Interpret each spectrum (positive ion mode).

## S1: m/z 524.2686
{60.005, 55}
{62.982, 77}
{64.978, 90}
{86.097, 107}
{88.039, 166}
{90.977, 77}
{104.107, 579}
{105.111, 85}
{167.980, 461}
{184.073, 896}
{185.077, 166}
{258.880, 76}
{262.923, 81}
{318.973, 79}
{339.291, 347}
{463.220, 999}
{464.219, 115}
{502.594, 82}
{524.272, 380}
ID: Not annotated. Observed at 381 s.

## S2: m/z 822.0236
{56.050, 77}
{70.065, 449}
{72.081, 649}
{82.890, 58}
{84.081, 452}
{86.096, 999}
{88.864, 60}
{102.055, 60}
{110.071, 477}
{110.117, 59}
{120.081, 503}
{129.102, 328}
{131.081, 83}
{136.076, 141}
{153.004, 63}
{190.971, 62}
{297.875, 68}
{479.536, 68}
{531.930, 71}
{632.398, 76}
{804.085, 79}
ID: Unknown. Observed at 284 s.

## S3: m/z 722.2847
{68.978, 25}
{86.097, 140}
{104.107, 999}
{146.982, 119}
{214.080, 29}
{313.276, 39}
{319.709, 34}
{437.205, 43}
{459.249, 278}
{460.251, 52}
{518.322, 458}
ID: No annotation. Observed at 374 s.

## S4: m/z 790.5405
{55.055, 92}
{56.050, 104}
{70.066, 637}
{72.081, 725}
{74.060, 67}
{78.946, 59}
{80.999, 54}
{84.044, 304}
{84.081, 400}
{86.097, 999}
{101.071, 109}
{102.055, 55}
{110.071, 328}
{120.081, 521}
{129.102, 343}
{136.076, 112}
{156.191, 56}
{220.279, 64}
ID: Unknown. Observed at 281 s.

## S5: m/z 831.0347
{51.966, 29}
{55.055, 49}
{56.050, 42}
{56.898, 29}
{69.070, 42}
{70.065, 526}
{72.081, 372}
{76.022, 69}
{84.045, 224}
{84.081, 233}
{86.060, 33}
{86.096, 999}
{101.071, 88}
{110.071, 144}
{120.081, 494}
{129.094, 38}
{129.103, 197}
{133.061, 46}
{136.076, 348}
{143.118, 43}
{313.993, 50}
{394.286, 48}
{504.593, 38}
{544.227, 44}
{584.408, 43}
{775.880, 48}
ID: Not annotated. Observed at 300 s.

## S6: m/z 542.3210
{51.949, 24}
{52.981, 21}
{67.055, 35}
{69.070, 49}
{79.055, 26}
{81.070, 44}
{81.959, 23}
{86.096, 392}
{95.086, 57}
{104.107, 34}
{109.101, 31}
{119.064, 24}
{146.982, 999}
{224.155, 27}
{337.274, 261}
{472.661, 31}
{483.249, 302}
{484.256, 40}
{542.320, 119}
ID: Likely the lipid LPC 18:2 (C26H50NO7P, [M+Na]+). Observed at 356 s.
Fragment ions: 69.070: C5H9+; 81.070: C6H9+; 86.096: C5H12N+; 95.086: C7H11+; 146.982: C2H5NaO4P+; 337.274: C21H37O3+; 483.249: C23H41NaO7P+ (loss of C3H9N); 542.320: precursor

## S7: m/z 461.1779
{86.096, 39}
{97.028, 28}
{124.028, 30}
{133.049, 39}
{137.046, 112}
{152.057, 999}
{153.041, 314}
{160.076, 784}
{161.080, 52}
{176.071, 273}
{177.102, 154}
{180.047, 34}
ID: Not annotated. Observed at 26 s.

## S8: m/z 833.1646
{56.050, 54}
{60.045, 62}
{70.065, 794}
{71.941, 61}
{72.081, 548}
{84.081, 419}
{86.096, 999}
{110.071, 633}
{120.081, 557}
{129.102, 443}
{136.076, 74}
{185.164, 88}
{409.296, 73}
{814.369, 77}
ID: Unknown. Observed at 270 s.
